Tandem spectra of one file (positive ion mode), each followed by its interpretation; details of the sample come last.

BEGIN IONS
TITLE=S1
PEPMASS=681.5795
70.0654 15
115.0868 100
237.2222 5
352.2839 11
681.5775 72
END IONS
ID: Best ion formula, uncertain: C40H77N2O6+. A better scan would help confirm this. tR 18.8 min.
Candidates for C40H76N2O6 [M+H]+, with the chance of each: CCCCCCCCCCCCCC(CC(=O)NC(CCCN)C(=O)O)OC(=O)C(O)CCCCCCCCC1CC1CCCCCC: 0.19; CCCCCCCCCCCCCC(CC(=O)NC(CCCN)C(=O)O)OC(=O)CC(O)CCCCCCCC1CC1CCCCCC: 0.13; other: 0.68
Peak formulas, by exact mass: 70.0654 = C4H8N+; 115.0868 = C5H11N2O+; 237.2222 = C16H29O+; 352.2839 = C21H38NO3+; 681.5775 = C40H77N2O6+ (precursor)

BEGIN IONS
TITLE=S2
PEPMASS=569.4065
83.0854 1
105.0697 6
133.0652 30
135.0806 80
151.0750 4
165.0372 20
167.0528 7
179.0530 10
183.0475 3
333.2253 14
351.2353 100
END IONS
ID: Best ion formula, uncertain: C33H61O3S2+. tR 18.8 min.
Candidates for C33H60O3S2 [M+H]+, with the chance of each: Cc1cc(CSCCCCCCCCCCCCO)cc(CSCCCCCCCCCCCCO)c1O (in silico): 0.14; other: 0.86
Peak formulas, by exact mass: 105.0697 = C8H9+; 133.0652 = C9H9O+; 135.0806 = C9H11O+; 151.0750 = C9H11O2+; 165.0372 = C9H9OS+; 167.0528 = C9H11OS+; 179.0530 = C10H11OS+; 333.2253 = C21H33OS+; 351.2353 = C21H35O2S+

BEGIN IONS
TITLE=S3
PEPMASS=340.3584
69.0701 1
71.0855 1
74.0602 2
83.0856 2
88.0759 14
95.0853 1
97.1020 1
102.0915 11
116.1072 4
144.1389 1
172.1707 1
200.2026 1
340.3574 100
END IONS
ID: Tentatively Docosanamide, CCCCCCCCCCCCCCCCCCCCCC(N)=O or a related isomer (C22H45NO, [M+H]+). Class: Fatty Acyls. tR 19.0 min.
Candidates for C22H45NO [M+H]+, with the chance of each: Docosanamide, CCCCCCCCCCCCCCCCCCCCCC(N)=O: 0.67; other: 0.33
Peak formulas, by exact mass: 69.0701 = C5H9+; 71.0855 = C5H11+; 74.0602 = C3H8NO+; 83.0856 = C6H11+; 88.0759 = C4H10NO+; 95.0853 = C7H11+; 97.1020 = C7H13+; 102.0915 = C5H12NO+; 116.1072 = C6H14NO+; 144.1389 = C8H18NO+; 172.1707 = C10H22NO+; 340.3574 = C22H46NO+ (precursor)

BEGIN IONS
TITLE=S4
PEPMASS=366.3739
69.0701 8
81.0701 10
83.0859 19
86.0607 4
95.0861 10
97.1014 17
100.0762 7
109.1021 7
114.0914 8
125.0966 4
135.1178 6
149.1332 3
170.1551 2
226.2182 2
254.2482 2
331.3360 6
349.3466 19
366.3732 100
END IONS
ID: Likely formula C24H47NO ([M+H]+, ion C24H48NO+). tR 19.0 min.
Peak formulas, by exact mass: 69.0701 = C5H9+; 81.0701 = C6H9+; 83.0859 = C6H11+; 86.0607 = C4H8NO+; 95.0861 = C7H11+; 97.1014 = C7H13+; 100.0762 = C5H10NO+; 109.1021 = C8H13+; 114.0914 = C6H12NO+; 125.0966 = C8H13O+; 135.1178 = C10H15+; 149.1332 = C11H17+; 170.1551 = C10H20NO+; 254.2482 = C16H32NO+; 331.3360 = C24H43+ (H2O + NH3 lost); 349.3466 = C24H45O+ (NH3 lost); 366.3732 = C24H48NO+ (precursor)

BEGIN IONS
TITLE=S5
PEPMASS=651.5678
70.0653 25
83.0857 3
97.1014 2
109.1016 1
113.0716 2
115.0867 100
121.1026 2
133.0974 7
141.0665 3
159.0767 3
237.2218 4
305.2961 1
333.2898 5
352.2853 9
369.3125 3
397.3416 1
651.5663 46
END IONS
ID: Tentatively CCCCCCCCC=CCCCCCCCCCCCC(=O)OC(CCCCC)CCCCCC(=O)NC(CCCN)C(=O)O or a related isomer (C39H74N2O5, [M+H]+). Class: Carboxylic acids and derivatives. tR 19.1 min.
Peak formulas, by exact mass: 70.0653 = C4H8N+; 115.0867 = C5H11N2O+; 133.0974 = C5H13N2O2+; 237.2218 = C16H29O+; 333.2898 = C21H37N2O+; 352.2853 = C21H38NO3+; 651.5663 = C39H75N2O5+ (precursor)

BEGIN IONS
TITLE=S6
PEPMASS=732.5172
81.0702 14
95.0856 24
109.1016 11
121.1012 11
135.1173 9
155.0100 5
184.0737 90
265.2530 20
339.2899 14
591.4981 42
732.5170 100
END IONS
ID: Best ion formula, uncertain: C39H75NO9P+. tR 19.3 min.
Peak formulas, by exact mass: 81.0702 = C6H9+; 95.0856 = C7H11+; 109.1016 = C8H13+; 121.1012 = C9H13+; 135.1173 = C10H15+; 155.0100 = C3H8O5P+; 184.0737 = C5H15NO4P+; 265.2530 = C18H33O+; 339.2899 = C21H39O3+; 591.4981 = C37H67O5+; 732.5170 = C39H75NO9P+ (precursor)

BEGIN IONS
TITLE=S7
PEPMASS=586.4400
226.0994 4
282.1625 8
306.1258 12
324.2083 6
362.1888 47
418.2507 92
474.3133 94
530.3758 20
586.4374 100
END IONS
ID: Likely formula C36H60NO3P ([M+H]+, ion C36H61NO3P+). Class: Benzene and substituted derivatives. tR 20.7 min.
Candidates for C36H60NO3P [M+H]+, with the chance of each: CCCCN(CCCC)P(=O)(Oc1ccc(C(C)(C)C)cc1C(C)(C)C)Oc1ccc(C(C)(C)C)cc1C(C)(C)C (in silico): 0.11; CC(C)(C)c1cc(C(C)(C)C)c(OP(N)(=O)Oc2c(C(C)(C)C)cc(C(C)(C)C)cc2C(C)(C)C)c(C(C)(C)C)c1 (in silico): 0.03; other: 0.86
Peak formulas, by exact mass: 306.1258 = C16H21NO3P+; 362.1888 = C20H29NO3P+; 418.2507 = C24H37NO3P+; 474.3133 = C28H45NO3P+; 530.3758 = C32H53NO3P+ (C4H8 lost); 586.4374 = C36H61NO3P+ (precursor)

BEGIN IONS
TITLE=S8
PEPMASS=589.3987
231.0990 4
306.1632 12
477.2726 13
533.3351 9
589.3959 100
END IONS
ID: [M+H]+ of C33H56N4OS2; best candidate, uncertain: CCCCCCCCSc1nc(Nc2cc(C(C)(C)C)c(O)c(C(C)(C)C)c2)nc(SCCCCCCCC)n1. tR 21.8 min.
Candidates for C33H56N4OS2 [M+H]+, with the chance of each: CCCCCCCCSc1nc(Nc2cc(C(C)(C)C)c(O)c(C(C)(C)C)c2)nc(SCCCCCCCC)n1: 0.66; other: 0.34
Peak formulas, by exact mass: 231.0990 = C10H19N2S2+; 306.1632 = C16H24N3OS+; 477.2726 = C25H41N4OS2+; 533.3351 = C29H49N4OS2+ (C4H8 lost); 589.3959 = C33H57N4OS2+ (precursor)

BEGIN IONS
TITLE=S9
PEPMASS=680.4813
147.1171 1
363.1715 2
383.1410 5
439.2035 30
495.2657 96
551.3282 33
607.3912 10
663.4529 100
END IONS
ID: [M+NH4]+ of C42H63O4P, probably Tris(2,4-di-tert-butylphenyl)phosphate, CC(C)(C)c1ccc(OP(=O)(Oc2ccc(C(C)(C)C)cc2C(C)(C)C)Oc2ccc(C(C)(C)C)cc2C(C)(C)C)c(C(C)(C)C)c1. Class: Organic phosphoric acids and derivatives. tR 22.4 min.
Candidates for C42H63O4P [M+NH4]+, with the chance of each: Tris(2,4-di-tert-butylphenyl)phosphate, CC(C)(C)c1ccc(OP(=O)(Oc2ccc(C(C)(C)C)cc2C(C)(C)C)Oc2ccc(C(C)(C)C)cc2C(C)(C)C)c(C(C)(C)C)c1: 0.74; other: 0.26
Peak formulas, by exact mass: 383.1410 = C22H24O4P+; 439.2035 = C26H32O4P+; 495.2657 = C30H40O4P+; 551.3282 = C34H48O4P+; 607.3912 = C38H56O4P+ (C4H11N lost); 663.4529 = C42H64O4P+ (NH3 lost)

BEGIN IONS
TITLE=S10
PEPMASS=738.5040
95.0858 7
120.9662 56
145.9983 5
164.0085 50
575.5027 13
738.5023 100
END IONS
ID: Best ion formula, uncertain: C39H74NNaO8P+. tR 22.6 min.
Peak formulas, by exact mass: 95.0858 = C7H11+; 145.9983 = C2H6NNaO3P+; 164.0085 = C2H8NNaO4P+; 738.5023 = C39H74NNaO8P+ (precursor)

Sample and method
Organism: Mus musculus
Acquired on: impact II
Preparation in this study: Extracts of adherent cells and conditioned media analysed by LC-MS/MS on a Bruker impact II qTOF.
Treatment: exposed to B. thailandensis
Dose: MOI 200
Strain: RAW264.7
Time: 0 h post exposure
Material: cells
Study: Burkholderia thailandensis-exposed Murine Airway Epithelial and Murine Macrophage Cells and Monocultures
